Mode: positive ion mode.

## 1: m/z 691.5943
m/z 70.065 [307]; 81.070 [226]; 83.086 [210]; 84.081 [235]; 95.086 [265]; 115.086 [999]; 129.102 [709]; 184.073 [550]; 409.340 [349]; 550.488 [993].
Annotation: Fragments with one fitting formula: 129.102 C6H13N2O+, 115.086 C5H11N2O+, 95.086 C7H11+, 84.081 C5H10N+, 83.086 C6H11+, 81.070 C6H9+, 70.065 C4H8N+. RT = 24.4 min

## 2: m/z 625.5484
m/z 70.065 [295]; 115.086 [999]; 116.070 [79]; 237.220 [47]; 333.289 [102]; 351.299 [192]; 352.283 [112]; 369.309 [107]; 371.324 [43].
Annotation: Tentatively CCCCCCCCCCCCCCCC(=O)OC(CCCCCCCCCCCCC)CC(=O)NC(CCCN)C(=O)O or a related isomer (C37H72N2O5, [M+H]+). Likely class: Carboxylic acids and derivatives. Confidence 0.52. RT = 24.4 min.
Fragment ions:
- 351.299: C21H39N2O2+
- 333.289: C21H37N2O+
- 237.220: C16H29O+
- 116.070: C5H10NO2+
- 115.086: C5H11N2O+
- 70.065: C4H8N+
Candidates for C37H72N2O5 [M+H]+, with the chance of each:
- CCCCCCCCCCCCCCCC(=O)OC(CCCCCCCCCCCCC)CC(=O)NC(CCCN)C(=O)O: 0.42
- CCCCCCCCCCCCCCCC(=O)OC(CCCCCCCC)CCCCCCC(=O)NC(CCCN)C(=O)O: 0.04
- other: 0.54

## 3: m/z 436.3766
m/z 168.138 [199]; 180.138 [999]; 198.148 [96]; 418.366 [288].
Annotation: Probably Cer 27:3;O2, C27H49NO3, as [M+H]+. Confidence 0.80. RT = 24.4 min.
Fragment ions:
- 418.366: C27H48NO2+ loss of H2O
- 198.148: C11H20NO2+
- 180.138: C11H18NO+
- 168.138: C10H18NO+

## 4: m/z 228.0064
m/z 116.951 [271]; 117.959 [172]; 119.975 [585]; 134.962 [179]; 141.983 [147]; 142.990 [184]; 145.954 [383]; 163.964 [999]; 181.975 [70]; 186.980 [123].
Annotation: Likely inorganic or metal-containing ion. Confidence 0.80. RT = 24.4 min

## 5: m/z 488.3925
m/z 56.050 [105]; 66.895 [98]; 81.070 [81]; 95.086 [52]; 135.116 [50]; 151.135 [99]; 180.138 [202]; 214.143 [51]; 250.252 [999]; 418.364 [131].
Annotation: Ranked ion formulas (unconfirmed): C27H54NO6+ 0.80. Assuming C27H54NO6+: peaks explained: 250.252 C17H32N+, 214.143 C11H20NO3+, 180.138 C11H18NO+, 135.116 C10H15+, 95.086 C7H11+, 81.070 C6H9+. RT = 24.5 min

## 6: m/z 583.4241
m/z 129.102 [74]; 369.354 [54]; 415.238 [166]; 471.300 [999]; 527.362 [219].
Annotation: Ion C37H60O3P+, likely [M+H]+ of C37H59O3P; structure open. Likely class: Benzene and substituted derivatives. Confidence 0.82. RT = 24.5 min.
Fragment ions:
- 527.362: C33H52O3P+ loss of C4H8
- 471.300: C29H44O3P+ loss of C8H16
- 415.238: C25H36O3P+ loss of C12H24
Candidates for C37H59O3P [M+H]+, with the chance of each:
- CCCCC(CC)COP1Oc2c(cc(C(C)(C)C)cc2C(C)(C)C)Cc2cc(C(C)(C)C)cc(C(C)(C)C)c2O1: 0.19
- CCCCCCCCOP1Oc2c(cc(C(C)(C)C)cc2C(C)(C)C)Cc2cc(C(C)(C)C)cc(C(C)(C)C)c2O1: 0.11
- CCCCCCCCOc1c(C(C)(C)C)cc(C(C)(C)C)c2c1Cc1cc(C(C)(C)C)cc(C(C)(C)C)c1OPO2: 0.03
- other: 0.67

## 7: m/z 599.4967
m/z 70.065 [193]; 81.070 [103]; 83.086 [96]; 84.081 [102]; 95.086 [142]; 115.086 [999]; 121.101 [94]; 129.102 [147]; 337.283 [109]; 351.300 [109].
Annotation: Ion C34H67N2O6+, likely [M+H]+ of C34H66N2O6; structure open. Likely class: Carboxylic acids and derivatives. This scan alone may not settle the call. Confidence 0.83. RT = 24.5 min.
Fragment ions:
- 351.300: C21H39N2O2+
- 129.102: C6H13N2O+
- 121.101: C9H13+
- 115.086: C5H11N2O+
- 95.086: C7H11+
- 84.081: C5H10N+
- 83.086: C6H11+
- 81.070: C6H9+
- 70.065: C4H8N+

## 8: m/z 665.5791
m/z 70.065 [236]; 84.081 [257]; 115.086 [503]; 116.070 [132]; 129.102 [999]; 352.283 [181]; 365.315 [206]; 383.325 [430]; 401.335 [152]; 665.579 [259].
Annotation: Ion C40H77N2O5+, likely [M+H]+ of C40H76N2O5; structure open. Likely class: Carboxylic acids and derivatives. Confidence 0.97. RT = 24.5 min.
Fragment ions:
- 665.579: C40H77N2O5+ (precursor)
- 401.335: C22H45N2O4+
- 383.325: C22H43N2O3+
- 365.315: C22H41N2O2+
- 129.102: C6H13N2O+
- 116.070: C5H10NO2+
- 115.086: C5H11N2O+
- 84.081: C5H10N+
- 70.065: C4H8N+
Candidates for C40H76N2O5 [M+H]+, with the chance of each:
- CCCCCCCCC=CCCCCCCCC(=O)OC(CCCCCCCC)CCCCCCCC(=O)NC(CCCN)C(=O)O: 0.07
- CCCCCCCCCCCCCC(CC(=O)NC(CCCN)C(=O)O)OC(=O)CCCCCCCCCC1CC1CCCCCC: 0.06
- CCCCCCCCC=CCCCCCCCC(=O)OC(CCCCCCCCCCCCCC)CC(=O)NC(CCCN)C(=O)O (in silico): 0.06
- other: 0.81

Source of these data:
Organism: Polaribacter porphyrae
Acquired on: Q Exactive Plus
Preparation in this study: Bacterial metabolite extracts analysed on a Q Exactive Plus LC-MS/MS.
Setting: Wadden Sea isolate
Material: bacterial metabolite extract
Study: microbeMASST submission MPI Bremen
Keywords: Bacteria, Metabolite extract
